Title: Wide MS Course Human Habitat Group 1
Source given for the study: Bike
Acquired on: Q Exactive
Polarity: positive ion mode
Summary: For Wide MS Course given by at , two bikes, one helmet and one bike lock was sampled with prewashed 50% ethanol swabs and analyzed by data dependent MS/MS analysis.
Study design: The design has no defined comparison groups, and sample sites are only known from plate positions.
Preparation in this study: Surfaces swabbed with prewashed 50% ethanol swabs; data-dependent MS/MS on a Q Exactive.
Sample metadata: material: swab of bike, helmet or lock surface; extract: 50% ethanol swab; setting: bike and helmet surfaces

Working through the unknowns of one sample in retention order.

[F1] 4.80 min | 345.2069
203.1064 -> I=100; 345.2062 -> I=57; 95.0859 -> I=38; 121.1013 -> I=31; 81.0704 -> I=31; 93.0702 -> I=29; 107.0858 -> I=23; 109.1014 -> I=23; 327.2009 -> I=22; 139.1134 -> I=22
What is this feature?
Likely formula C21H28O4 ([M+H]+, ion C21H29O4+).
Peak formulas, by exact mass: 81.0704 C6H9+ | 93.0702 C7H9+ | 95.0859 C7H11+ | 107.0858 C8H11+ | 109.1014 C8H13+ | 203.1064 C13H15O2+ | 345.2062 precursor
Candidates for C21H28O4 [M+H]+, with the chance of each: Methyl 15-hydroxy-7-oxodehydroabietate, COC(=O)C1(C)CCCC2(C)c3ccc(C(C)(C)O)cc3C(=O)CC12, p=0.28 | COC(=O)C1(C)CCCC2(C)c3cc(OC)c(C(C)=O)cc3CCC12, p=0.10 | other, p=0.62

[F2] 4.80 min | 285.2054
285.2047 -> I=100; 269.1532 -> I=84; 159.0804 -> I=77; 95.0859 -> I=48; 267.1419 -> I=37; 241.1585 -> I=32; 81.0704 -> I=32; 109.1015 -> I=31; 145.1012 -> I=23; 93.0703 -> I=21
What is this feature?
Ion formula probably C16H29O4+.

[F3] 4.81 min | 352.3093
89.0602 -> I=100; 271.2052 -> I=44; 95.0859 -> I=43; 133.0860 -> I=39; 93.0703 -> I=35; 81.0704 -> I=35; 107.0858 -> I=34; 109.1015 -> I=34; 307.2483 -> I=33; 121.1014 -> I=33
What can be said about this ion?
Fragments with one fitting formula: 109.1015 C8H13+, 107.0858 C8H11+, 95.0859 C7H11+, 93.0703 C7H9+, 89.0602 C4H9O2+, 81.0704 C6H9+. Commonly read as 89.0602 (polyethylene glycol unit), though other structures fit.

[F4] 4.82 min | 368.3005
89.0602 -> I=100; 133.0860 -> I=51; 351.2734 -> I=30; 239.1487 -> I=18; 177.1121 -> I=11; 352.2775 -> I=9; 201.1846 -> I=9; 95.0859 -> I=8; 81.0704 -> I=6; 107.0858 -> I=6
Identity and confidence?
Tentatively 3,6,9,12,15-Pentaoxatricosan-1-ol, CCCCCCCCOCCOCCOCCOCCOCCO or a related isomer (C18H38O6, [M+NH4]+).
Peak formulas, by exact mass: 81.0704 C6H9+ | 89.0602 C4H9O2+ | 95.0859 C7H11+ | 107.0858 C8H11+ | 177.1121 C8H17O4+ | 201.1846 C12H25O2+ | 239.1487 C10H23O6+ | 351.2734 C18H39O6+
Candidates for C18H38O6 [M+NH4]+, with the chance of each: 3,6,9,12,15-Pentaoxatricosan-1-ol, CCCCCCCCOCCOCCOCCOCCOCCO, p=0.36 | other, p=0.64

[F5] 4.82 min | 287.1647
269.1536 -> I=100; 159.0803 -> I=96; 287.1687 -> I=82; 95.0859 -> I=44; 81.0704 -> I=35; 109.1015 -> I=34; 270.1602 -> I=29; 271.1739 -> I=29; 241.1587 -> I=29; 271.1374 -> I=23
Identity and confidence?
Mass differences fit H2O to 269.1536, CH2O2 to 241.1587. Ranked ion formulas (unconfirmed): C18H23O3+ (score 0.82, explains 82%). If C18H23O3+: peaks explained: 269.1536 C18H21O2+, 241.1587 C17H21O+, 159.0803 C11H11O+, 109.1015 C8H13+, 95.0859 C7H11+, 81.0704 C6H9+. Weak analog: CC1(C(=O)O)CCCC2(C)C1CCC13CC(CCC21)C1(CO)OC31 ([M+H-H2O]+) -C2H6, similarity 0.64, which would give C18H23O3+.

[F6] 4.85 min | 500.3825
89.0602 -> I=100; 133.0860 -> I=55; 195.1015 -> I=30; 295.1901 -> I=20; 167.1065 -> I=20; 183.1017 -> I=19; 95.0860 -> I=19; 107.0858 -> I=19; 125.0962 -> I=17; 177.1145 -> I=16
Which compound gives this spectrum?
Fragments with one fitting formula: 107.0858 C8H11+, 95.0860 C7H11+, 89.0602 C4H9O2+. Commonly read as 89.0602 (polyethylene glycol unit), though other structures fit.

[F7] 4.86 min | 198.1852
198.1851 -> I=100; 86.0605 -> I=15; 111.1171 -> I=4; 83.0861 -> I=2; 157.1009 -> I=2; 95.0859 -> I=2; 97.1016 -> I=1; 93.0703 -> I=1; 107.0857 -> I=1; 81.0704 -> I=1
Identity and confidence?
Likely formula C12H23NO ([M+H]+, ion C12H24NO+).
Peak formulas, by exact mass: 81.0704 C6H9+ | 83.0861 C6H11+ | 86.0605 C4H8NO+ | 93.0703 C7H9+ | 95.0859 C7H11+ | 97.1016 C7H13+ | 107.0857 C8H11+ | 111.1171 C8H15+ | 198.1851 precursor

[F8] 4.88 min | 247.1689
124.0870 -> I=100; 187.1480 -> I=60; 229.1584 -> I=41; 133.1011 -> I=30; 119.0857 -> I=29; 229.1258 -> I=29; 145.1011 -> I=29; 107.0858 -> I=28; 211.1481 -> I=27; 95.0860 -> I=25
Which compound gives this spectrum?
The ion at 124.0870 would be the monomer if this is a proton-bound dimer. Mass differences fit H2O to 229.1584, 2 H2O to 211.1481, C2H4O2 to 187.1480. Fragments with one fitting formula: 145.1011 C11H13+, 119.0857 C9H11+, 107.0858 C8H11+, 95.0860 C7H11+.

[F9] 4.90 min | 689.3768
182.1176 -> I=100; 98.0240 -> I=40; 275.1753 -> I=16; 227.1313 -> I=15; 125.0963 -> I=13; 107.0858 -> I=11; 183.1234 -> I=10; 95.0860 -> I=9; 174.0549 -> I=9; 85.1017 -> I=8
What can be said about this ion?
Fragments with one fitting formula: 107.0858 C8H11+, 98.0240 C4H4NO2+, 95.0860 C7H11+, 85.1017 C6H13+. Ranked ion formulas (unconfirmed): C38H54N2NaO8+ (score 0.10, explains 100%).

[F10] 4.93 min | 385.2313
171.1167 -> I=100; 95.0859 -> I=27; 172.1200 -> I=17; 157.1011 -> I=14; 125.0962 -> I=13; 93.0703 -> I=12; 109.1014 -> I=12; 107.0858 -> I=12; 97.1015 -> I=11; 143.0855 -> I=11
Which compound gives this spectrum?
Fragments with one fitting formula: 171.1167 C13H15+, 157.1011 C12H13+, 143.0855 C11H11+, 109.1014 C8H13+, 107.0858 C8H11+, 97.1015 C7H13+, 95.0859 C7H11+, 93.0703 C7H9+.

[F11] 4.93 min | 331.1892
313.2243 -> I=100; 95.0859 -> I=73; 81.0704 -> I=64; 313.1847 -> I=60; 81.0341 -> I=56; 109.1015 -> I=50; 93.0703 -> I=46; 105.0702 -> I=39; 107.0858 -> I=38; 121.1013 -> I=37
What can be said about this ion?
The ion is C20H27O4+.
Peak formulas, by exact mass: 81.0341 C5H5O+ | 81.0704 C6H9+ | 93.0703 C7H9+ | 95.0859 C7H11+ | 105.0702 C8H9+ | 107.0858 C8H11+ | 109.1015 C8H13+

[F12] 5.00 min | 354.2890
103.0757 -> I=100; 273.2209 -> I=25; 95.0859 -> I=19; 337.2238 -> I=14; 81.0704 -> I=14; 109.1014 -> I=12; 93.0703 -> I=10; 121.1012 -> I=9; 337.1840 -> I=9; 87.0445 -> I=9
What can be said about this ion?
Fragments with one fitting formula: 109.1014 C8H13+, 103.0757 C5H11O2+, 95.0859 C7H11+, 93.0703 C7H9+, 87.0445 C4H7O2+, 81.0704 C6H9+.

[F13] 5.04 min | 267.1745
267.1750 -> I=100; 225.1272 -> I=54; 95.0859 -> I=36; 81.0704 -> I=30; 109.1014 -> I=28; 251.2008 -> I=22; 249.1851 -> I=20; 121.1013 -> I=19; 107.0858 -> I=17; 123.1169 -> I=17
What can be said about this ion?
Mass differences fit C3H6 to 225.1272. Ranked ion formulas (unconfirmed): C19H23O+ (score 0.67, explains 85%). If C19H23O+: fragment formulas: 225.1272 C16H17O+, 123.1169 C9H15+, 109.1014 C8H13+, 107.0858 C8H11+, 95.0859 C7H11+, 81.0704 C6H9+.

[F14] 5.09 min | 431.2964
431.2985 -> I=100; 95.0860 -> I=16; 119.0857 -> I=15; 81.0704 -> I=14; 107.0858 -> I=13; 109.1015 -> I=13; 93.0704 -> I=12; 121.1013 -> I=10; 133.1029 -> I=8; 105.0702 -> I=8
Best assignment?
Fragments with one fitting formula: 119.0857 C9H11+, 109.1015 C8H13+, 107.0858 C8H11+, 105.0702 C8H9+, 95.0860 C7H11+, 93.0704 C7H9+, 81.0704 C6H9+.

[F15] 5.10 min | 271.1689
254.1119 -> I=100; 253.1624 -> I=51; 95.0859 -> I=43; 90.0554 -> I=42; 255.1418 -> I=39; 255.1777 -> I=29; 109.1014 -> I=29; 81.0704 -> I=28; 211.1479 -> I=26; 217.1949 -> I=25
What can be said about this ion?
Mass differences fit C2H4O2 to 211.1479. Fragments with one fitting formula: 109.1014 C8H13+, 95.0859 C7H11+, 81.0704 C6H9+.
